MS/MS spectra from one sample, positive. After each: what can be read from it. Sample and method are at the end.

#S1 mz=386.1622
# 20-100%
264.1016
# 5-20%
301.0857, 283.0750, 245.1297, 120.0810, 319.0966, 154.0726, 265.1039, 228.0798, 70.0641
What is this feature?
Fragments with one fitting formula: 120.0810 C8H10N+, 70.0641 C4H8N+. Elutes at 4.7 min.

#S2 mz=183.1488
# 20-100%
183.1488 [precursor], 138.1273 [C9H16N+ (CH3NO lost)], 155.1541 [C9H19N2+ (CO lost)], 70.0650 [C4H8N+], 115.0541
# 5-20%
142.0655, 168.0689, 181.0759, 109.0892, 156.1566
Annotation?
Best ion formula, uncertain: C10H19N2O+. Estimated probability 0.78. Elutes at 3.8 min.

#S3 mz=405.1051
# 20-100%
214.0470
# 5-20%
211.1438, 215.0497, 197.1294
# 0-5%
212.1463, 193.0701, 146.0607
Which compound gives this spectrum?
Likely metal adduct ion. Estimated probability 0.56. Elutes at 3.6 min.

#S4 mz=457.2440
# 20-100%
261.1231 [C14H17N2O3+], 197.1283 [C10H17N2O2+]
# 5-20%
136.0755 [C8H10NO+], 262.1262, 70.0651 [C4H8N+], 107.0493 [C7H7O+], 155.0813 [C7H11N2O2+]
# 0-5%
198.1318
Best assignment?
Tentatively Mabetailiamide, CC(C)C1NC(=O)C2CCCN2C(=O)C(Cc2ccc(O)cc2)NC(=O)C2CCCN2C1=O or a related isomer (C24H32N4O5, [M+H]+). Class: Carboxylic acids and derivatives. Estimated probability 0.60. Elutes at 1.8 min.
Candidates for C24H32N4O5 [M+H]+, with the chance of each: Mabetailiamide, CC(C)C1NC(=O)C2CCCN2C(=O)C(Cc2ccc(O)cc2)NC(=O)C2CCCN2C1=O 60%; none of these 40%

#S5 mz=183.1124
# 20-100%
155.1176 [C8H15N2O+ (CO lost)], 127.1229 [C7H15N2+ (C2O2 lost)], 183.1119 [precursor]
# 5-20%
86.0964 [C5H12N+ (C4H3NO2 lost)], 112.0630, 156.1208, 99.0554 [C4H7N2O+ (C5H8O lost)], 115.0542, 98.0962 [C6H12N+ (C3H3NO2 lost)]
# 0-5%
128.1259
What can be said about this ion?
Ion C9H15N2O2+, likely [M+H]+ of C9H14N2O2; structure open. Estimated probability 0.79. Elutes at 3.5 min.
Candidates for C9H14N2O2 [M+H]+, with the chance of each: Cyclo(dehydroala-Leu), C=C1NC(=O)C(CC(C)C)NC1=O 25%; Brevibactin B, CC=C1NC(=O)C(C(C)C)NC1=O 4%; none of these 71%

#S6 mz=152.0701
# 20-100%
110.0598 [C6H8NO+ (C2H2O lost)], 135.0915, 123.0916
# 5-20%
122.0835, 92.0497 [C6H6N+ (C2H4O2 lost)], 152.0705 [precursor], 111.0630, 93.0336 [C6H5O+ (C2H5NO lost)], 121.0760, 109.0757
Which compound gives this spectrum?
Tentatively Acetaminophen, CC(=O)Nc1ccc(O)cc1 (C8H9NO2, [M+H]+). A better scan would help confirm this. Estimated probability 0.52. Elutes at 1.4 min.
Candidates for C8H9NO2 [M+H]+, with the chance of each: Acetaminophen, CC(=O)Nc1ccc(O)cc1 52%; 1-(3-amino-4-hydroxyphenyl)ethanone, CC(=O)c1ccc(O)c(N)c1 4%; 2-Acetamidophenol, CC(=O)Nc1ccccc1O 3%; none of these 41%

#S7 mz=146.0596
# 20-100%
146.0599 [precursor], 144.0804, 128.0495 [C9H6N+ (H2O lost)]
# 5-20%
91.0540 [C7H7+ (C2HNO lost)], 77.0382 [C6H5+ (C3H3NO lost)], 118.0643 [C8H8N+ (CO lost)], 117.0574 [C8H7N+•]
# 0-5%
143.0729
Annotation?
The ion is C9H8NO+. Estimated probability 0.92. Elutes at 1.2 min.

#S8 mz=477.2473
# 20-100%
267.1103
# 5-20%
268.1139, 269.0398 [C8H12KN3O5+•]
Which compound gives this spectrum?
Ion C22H38KN4O5+, likely [M+K]+ of C22H38N4O5; structure open. Another ion of the same compound would help confirm this. Estimated probability 0.77. Elutes at 3.8 min.

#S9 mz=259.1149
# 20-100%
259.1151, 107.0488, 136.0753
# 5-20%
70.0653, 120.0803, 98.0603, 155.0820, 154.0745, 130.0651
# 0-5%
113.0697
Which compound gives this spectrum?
Fragments with one fitting formula: 130.0651 C9H8N+, 120.0803 C8H10N+, 70.0653 C4H8N+. Possible markers: 130.0651 (indole methylene), 120.0803 (phenylalanine immonium), 70.0653 (proline immonium). Elutes at 2.5 min.

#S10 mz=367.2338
# 20-100%
185.1282 [C9H17N2O2+], 183.1124 [C9H15N2O2+]
# 5-20%
86.0965 [C5H12N+], 155.1177 [C8H15N2O+], 157.1328 [C8H17N2O+]
# 0-5%
184.1137
What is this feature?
Best ion formula, uncertain: C18H31N4O4+. Another ion of the same compound would help confirm this. Estimated probability 0.62. Elutes at 2.5 min.

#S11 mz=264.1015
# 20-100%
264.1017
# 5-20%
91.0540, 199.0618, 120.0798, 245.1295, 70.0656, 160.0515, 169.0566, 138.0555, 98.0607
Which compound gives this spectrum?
Best ion formula, uncertain: C17H14NO2+. A better scan would help confirm this. Elutes at 4.4 min.

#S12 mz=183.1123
# 20-100%
155.1177 [C8H15N2O+ (CO lost)], 86.0962 [C5H12N+ (C4H3NO2 lost)], 127.1225 [C7H15N2+ (C2O2 lost)], 183.1120 [precursor]
# 5-20%
112.0628, 140.1069 [C8H14NO+ (HNCO lost)], 156.1208, 99.0548 [C4H7N2O+ (C5H8O lost)], 112.1119 [C7H14N+ (C2HNO2 lost)], 157.1331
What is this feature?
Ion C9H15N2O2+, likely [M+H]+ of C9H14N2O2; structure open. A better scan would help confirm this. Estimated probability 0.78. Elutes at 2.3 min.

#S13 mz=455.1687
# 20-100%
239.0785, 245.1282
# 5-20%
240.0818, 211.1435, 120.0803 [C8H10N+], 246.1318
Annotation?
Best ion formula, uncertain: C24H24N4NaO4+. Estimated probability 0.58. Elutes at 4.6 min.

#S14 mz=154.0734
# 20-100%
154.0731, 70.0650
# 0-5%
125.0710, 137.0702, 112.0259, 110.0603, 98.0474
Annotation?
Neutral losses: C3H6 to 112.0259. Elutes at 4.6 min.

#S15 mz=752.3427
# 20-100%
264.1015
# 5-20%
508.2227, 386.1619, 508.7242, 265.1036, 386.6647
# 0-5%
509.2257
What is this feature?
Ion C35H51N7NaO8S+, likely [M+Na]+ of C35H51N7O8S; structure open. Another ion of the same compound would help confirm this. Estimated probability 0.79. Elutes at 4.3 min.

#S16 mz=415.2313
# 20-100%
219.1102 [C10H16N2NaO2+]
# 5-20%
220.1130, 237.1207 [C10H18N2NaO3+]
What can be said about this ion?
Best ion formula, uncertain: C20H32N4NaO4+. Estimated probability 0.64. Elutes at 2.0 min.

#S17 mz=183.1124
# 20-100%
155.1180 [C8H15N2O+ (CO lost)], 127.1230 [C7H15N2+ (C2O2 lost)], 86.0963 [C5H12N+ (C4H3NO2 lost)], 183.1125 [precursor]
# 5-20%
140.1071 [C8H14NO+ (HNCO lost)], 112.0630, 115.0542, 156.1214, 99.0553 [C4H7N2O+ (C5H8O lost)], 138.1280
Which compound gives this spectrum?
Ion C9H15N2O2+, likely [M+H]+ of C9H14N2O2; structure open. Estimated probability 0.77. Elutes at 2.7 min.
Candidates for C9H14N2O2 [M+H]+, with the chance of each: Cyclo(dehydroala-Leu), C=C1NC(=O)C(CC(C)C)NC1=O 25%; Brevibactin B, CC=C1NC(=O)C(C(C)C)NC1=O 4%; none of these 71%

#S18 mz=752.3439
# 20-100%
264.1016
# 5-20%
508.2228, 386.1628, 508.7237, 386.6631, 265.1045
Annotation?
Best ion formula, uncertain: C35H51N7NaO8S+. Another ion of the same compound would help confirm this. Estimated probability 0.52. Elutes at 4.7 min.

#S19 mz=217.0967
# 20-100%
130.0652 [C9H8N+ (C3H5NO2 lost)], 175.0866 [C10H11N2O+ (C2H2O lost)], 100.0393 [C4H6NO2+], 157.0758 [C10H9N2+ (C2H4O2 lost)], 118.0649 [C8H8N+ (C4H5NO2 lost)], 172.1118, 158.0600 [C10H8NO+ (C2H5NO lost)], 105.0697 [C8H9+]
# 5-20%
217.0975 [precursor], 120.0806 [C8H10N+ (C4H3NO2 lost)]
What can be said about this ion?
Tentatively N-Acetyl-beta-oxotryptamine, CC(=O)NCC(=O)c1c[nH]c2ccccc12 (C12H12N2O2, [M+H]+). Class: Indoles and derivatives. Estimated probability 0.60. Elutes at 4.6 min.
Candidates for C12H12N2O2 [M+H]+, with the chance of each: N-Acetyl-beta-oxotryptamine, CC(=O)NCC(=O)c1c[nH]c2ccccc12 60%; N-[(1S)-1-(1H-indol-3-yl)-2-oxoethyl]acetamide, CC(=O)NC(C=O)c1c[nH]c2ccccc12 4%; none of these 36%

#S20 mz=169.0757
# 20-100%
169.0757 [precursor]
# 5-20%
115.0540 [C9H7+ (C2H2N2 lost)]
# 0-5%
142.0650 [C10H8N+ (HCN lost)], 116.0564, 140.0492 [C10H6N+ (CH3N lost)], 167.1181, 141.0579
Best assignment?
Tentatively Norharman, c1ccc2c(c1)[nH]c1cnccc12 (C11H8N2, [M+H]+). Estimated probability 0.54. Elutes at 3.8 min.
Candidates for C11H8N2 [M+H]+, with the chance of each: Norharman, c1ccc2c(c1)[nH]c1cnccc12 54%; 5-Carboline, c1ccc2c(c1)[nH]c1ccncc12 4%; none of these 42%

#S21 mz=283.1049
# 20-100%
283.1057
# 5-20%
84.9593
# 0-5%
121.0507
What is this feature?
The ion is C14H16N2NaO3+. Another ion of the same compound would help confirm this. Elutes at 2.0 min.

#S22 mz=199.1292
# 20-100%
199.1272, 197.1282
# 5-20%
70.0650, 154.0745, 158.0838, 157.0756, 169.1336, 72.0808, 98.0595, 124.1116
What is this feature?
Fragments with one fitting formula: 124.1116 C8H14N+. Elutes at 4.2 min.

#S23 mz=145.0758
# 20-100%
145.0759 [precursor], 128.0484 [C9H6N+ (NH3 lost)]
# 5-20%
91.0544 [C7H7+ (C2H2N2 lost)], 129.0485, 118.0652 [C8H8N+ (HCN lost)], 77.0380 [C6H5+ (C3H4N2 lost)], 117.0562 [C8H7N+•]
Annotation?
Tentatively 4-Aminoquinoline, Nc1ccnc2ccccc12 (C9H8N2, [M+H]+). Estimated probability 0.58. Elutes at 3.9 min.
Candidates for C9H8N2 [M+H]+, with the chance of each: 4-Aminoquinoline, Nc1ccnc2ccccc12 58%; 2-aminoquinoline, Nc1ccc2ccccc2n1 15%; none of these 27%

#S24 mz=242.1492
# 20-100%
225.1232 [C11H17N2O3+ (NH3 lost)], 86.0965 [C5H12N+], 84.0443 [C4H6NO+], 197.1284 [C10H17N2O2+ (CH3NO lost)]
# 5-20%
226.1262, 242.1506 [precursor], 198.1320, 137.0714 [C7H9N2O+]
# 0-5%
87.0997, 141.0659
Identity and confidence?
Tentatively CC(C)CC1NC(=O)C(CCC(N)=O)NC1=O or a related isomer (C11H19N3O3, [M+H]+). Class: Carboxylic acids and derivatives. Estimated probability 0.62. Elutes at 1.4 min.
Candidates for C11H19N3O3 [M+H]+, with the chance of each: CC(C)CC1NC(=O)C(CCC(N)=O)NC1=O 62%; 3-(5-butan-2-yl-3,6-dioxopiperazin-2-yl)propanamide, CCC(C)C1NC(=O)C(CCC(N)=O)NC1=O (in silico) 3%; none of these 35%

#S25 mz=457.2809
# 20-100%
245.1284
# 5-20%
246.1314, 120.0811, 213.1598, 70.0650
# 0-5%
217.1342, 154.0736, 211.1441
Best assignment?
Fragments with one fitting formula: 120.0811 C8H10N+, 70.0650 C4H8N+. Elutes at 4.8 min.

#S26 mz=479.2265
# 20-100%
283.1056
# 5-20%
284.1090, 261.1229, 281.0804 [C17H13O4+], 84.9597, 299.0931 [C17H15O5+], 317.1008 [C16H14N4NaO2+]
# 0-5%
219.1109 [C10H16N2NaO2+]
Annotation?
Tentatively Mabetailiamide, CC(C)C1NC(=O)C2CCCN2C(=O)C(Cc2ccc(O)cc2)NC(=O)C2CCCN2C1=O or a related isomer (C24H32N4O5, [M+Na]+). Another ion of the same compound would help confirm this. Estimated probability 0.54. Elutes at 1.7 min.

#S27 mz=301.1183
# 20-100%
283.1072 [C16H15N2O3+ (H2O lost)], 211.0861 [C13H11N2O+ (C3H6O3 lost)], 301.1182 [precursor], 167.0603 [C11H7N2+], 185.0712 [C11H9N2O+]
# 5-20%
284.1106, 239.0812 [C14H11N2O2+ (C2H6O2 lost)], 247.0863 [C16H11N2O+ (3 H2O lost)], 235.0860 [C15H11N2O+ (CH6O3 lost)], 130.0647 [C9H8N+]
What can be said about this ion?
Tentatively 3,4,5-trihydroxy-1-(9H-pyrido[3,4-b]indol-1-yl)pentan-1-one, O=C(CC(O)C(O)CO)c1nccc2c1[nH]c1ccccc12 (C16H16N2O4, [M+H]+). Estimated probability 0.55. Elutes at 4.1 min.
Candidates for C16H16N2O4 [M+H]+, with the chance of each: 3,4,5-trihydroxy-1-(9H-pyrido[3,4-b]indol-1-yl)pentan-1-one, O=C(CC(O)C(O)CO)c1nccc2c1[nH]c1ccccc12 55%; 3,4,5-trihydroxy-2-(9H-pyrido[3,4-b]indol-1-yl)pentanal, O=CC(c1nccc2c1[nH]c1ccccc12)C(O)C(O)CO 4%; none of these 41%

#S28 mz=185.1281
# 20-100%
185.1281 [precursor], 86.0960 [C5H12N+ (C4H5NO2 lost)], 183.0913, 140.1068 [C8H14NO+ (CH3NO lost)]
# 5-20%
112.1118 [C7H14N+ (C2H3NO2 lost)], 183.1124, 157.1340 [C8H17N2O+ (CO lost)], 155.1176 [C8H15N2O+ (CH2O lost)], 114.0909 [C6H12NO+ (C3H5NO lost)], 127.1223 [C7H15N2+ (C2H2O2 lost)]
Best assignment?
Best ion formula, uncertain: C9H17N2O2+. Estimated probability 0.66. Elutes at 1.6 min.
Candidates for C9H16N2O2 [M+H]+, with the chance of each: 3-methyl-6-(2-methylpropyl)piperazine-2,5-dione, CC(C)CC1NC(=O)C(C)NC1=O 32%; 3-[(2S)-Butan-2-yl]-6-methylpiperazine-2,5-dione, CCC(C)C1NC(=O)C(C)NC1=O 8%; none of these 60%

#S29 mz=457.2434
# 20-100%
261.1232 [C14H17N2O3+], 197.1283 [C10H17N2O2+]
# 5-20%
136.0754 [C8H10NO+], 262.1267, 107.0491 [C7H7O+], 155.0807 [C7H11N2O2+], 70.0652 [C4H8N+]
# 0-5%
198.1313
Which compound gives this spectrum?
Tentatively Mabetailiamide, CC(C)C1NC(=O)C2CCCN2C(=O)C(Cc2ccc(O)cc2)NC(=O)C2CCCN2C1=O or a related isomer (C24H32N4O5, [M+H]+). Class: Carboxylic acids and derivatives. Estimated probability 0.60. Elutes at 1.1 min.
Candidates for C24H32N4O5 [M+H]+, with the chance of each: Mabetailiamide, CC(C)C1NC(=O)C2CCCN2C(=O)C(Cc2ccc(O)cc2)NC(=O)C2CCCN2C1=O 60%; none of these 40%

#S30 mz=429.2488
# 20-100%
211.1438 [C11H19N2O2+]
# 5-20%
212.1473, 219.1118 [C12H15N2O2+], 233.1262, 183.1495 [C10H19N2O+], 220.1066 [C11H14N3O2+]
# 0-5%
86.0957 [C5H12N+], 120.0805
What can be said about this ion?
Best ion formula, uncertain: C23H33N4O4+. The call may need more than this one scan. Estimated probability 0.55. Elutes at 3.4 min.

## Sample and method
Sample origin: Burkholderia
Mass spectrometer: impact
Sample metadata: medium: LB; time: 48 h; extract: ethyl acetate
Project: Burkholderia trimethoprim LB
Tags: Burkholderia, Trimethoprim
